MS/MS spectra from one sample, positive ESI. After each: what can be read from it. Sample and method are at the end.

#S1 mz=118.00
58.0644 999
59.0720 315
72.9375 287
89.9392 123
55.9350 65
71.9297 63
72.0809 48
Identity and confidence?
Likely inorganic or metal-containing ion. This scan alone may not settle the call. It comes off at 2.9 min.

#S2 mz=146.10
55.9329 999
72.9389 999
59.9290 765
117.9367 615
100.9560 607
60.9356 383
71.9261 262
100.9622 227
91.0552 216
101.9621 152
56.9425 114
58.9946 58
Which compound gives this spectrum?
Likely inorganic or metal-containing ion. It comes off at 2.9 min.

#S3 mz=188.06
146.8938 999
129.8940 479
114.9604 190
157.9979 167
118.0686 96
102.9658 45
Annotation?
Likely inorganic or metal-containing ion. This scan alone may not settle the call. It comes off at 2.9 min.

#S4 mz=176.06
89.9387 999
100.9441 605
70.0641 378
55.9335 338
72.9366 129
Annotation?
Likely inorganic or metal-containing ion. This scan alone may not settle the call. It comes off at 2.9 min.

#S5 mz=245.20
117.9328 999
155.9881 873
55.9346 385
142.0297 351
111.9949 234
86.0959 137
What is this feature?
Likely inorganic or metal-containing ion. This scan alone may not settle the call. It comes off at 2.8 min.

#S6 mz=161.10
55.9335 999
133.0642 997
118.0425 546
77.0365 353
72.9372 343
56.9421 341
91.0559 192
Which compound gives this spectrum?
Likely inorganic or metal-containing ion. This scan alone may not settle the call. It comes off at 2.9 min.

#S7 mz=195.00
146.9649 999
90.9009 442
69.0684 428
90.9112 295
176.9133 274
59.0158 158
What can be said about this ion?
Likely inorganic or metal-containing ion. It comes off at 2.8 min.

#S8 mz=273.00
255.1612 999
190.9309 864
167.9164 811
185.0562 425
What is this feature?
Likely inorganic or metal-containing ion. This scan alone may not settle the call. It comes off at 2.8 min.

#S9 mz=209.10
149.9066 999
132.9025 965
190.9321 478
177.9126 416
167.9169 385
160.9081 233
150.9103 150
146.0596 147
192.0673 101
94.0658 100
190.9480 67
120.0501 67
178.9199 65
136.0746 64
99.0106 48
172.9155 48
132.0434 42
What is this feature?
Likely inorganic or metal-containing ion. It comes off at 2.8 min.

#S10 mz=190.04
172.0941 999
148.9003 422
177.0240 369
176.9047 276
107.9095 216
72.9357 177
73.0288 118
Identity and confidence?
Likely inorganic or metal-containing ion. This scan alone may not settle the call. It comes off at 2.9 min.

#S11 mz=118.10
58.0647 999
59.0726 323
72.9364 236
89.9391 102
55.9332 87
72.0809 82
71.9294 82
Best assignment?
No annotation. It comes off at 2.9 min.

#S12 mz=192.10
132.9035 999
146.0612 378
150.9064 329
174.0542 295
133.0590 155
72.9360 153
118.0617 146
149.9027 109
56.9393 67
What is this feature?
Likely inorganic or metal-containing ion. This scan alone may not settle the call. It comes off at 2.9 min.

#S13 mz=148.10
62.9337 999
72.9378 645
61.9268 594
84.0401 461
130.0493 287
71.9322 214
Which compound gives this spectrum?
Likely inorganic or metal-containing ion. This scan alone may not settle the call. It comes off at 2.9 min.

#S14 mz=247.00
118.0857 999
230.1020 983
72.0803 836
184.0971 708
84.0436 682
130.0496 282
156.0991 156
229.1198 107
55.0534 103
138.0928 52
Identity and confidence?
Likely inorganic or metal-containing ion. This scan alone may not settle the call. It comes off at 2.8 min.

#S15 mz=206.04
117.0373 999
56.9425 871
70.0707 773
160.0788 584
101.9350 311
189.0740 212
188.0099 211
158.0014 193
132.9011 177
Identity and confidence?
Likely inorganic or metal-containing ion. This scan alone may not settle the call. It comes off at 2.9 min.

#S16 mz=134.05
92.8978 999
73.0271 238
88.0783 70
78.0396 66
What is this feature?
Likely inorganic or metal-containing ion. This scan alone may not settle the call. It comes off at 2.9 min.

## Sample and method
Organism: Mus musculus
Acquired on: ABI Sciex 5600 TripleTOF
Study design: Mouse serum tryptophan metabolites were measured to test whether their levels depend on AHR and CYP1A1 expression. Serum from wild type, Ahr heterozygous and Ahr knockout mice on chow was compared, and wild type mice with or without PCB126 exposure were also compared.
Material: serum
Genotype: Ahr heterozygous (Ahr+/-)
Treatment: none (chow diet)
Sample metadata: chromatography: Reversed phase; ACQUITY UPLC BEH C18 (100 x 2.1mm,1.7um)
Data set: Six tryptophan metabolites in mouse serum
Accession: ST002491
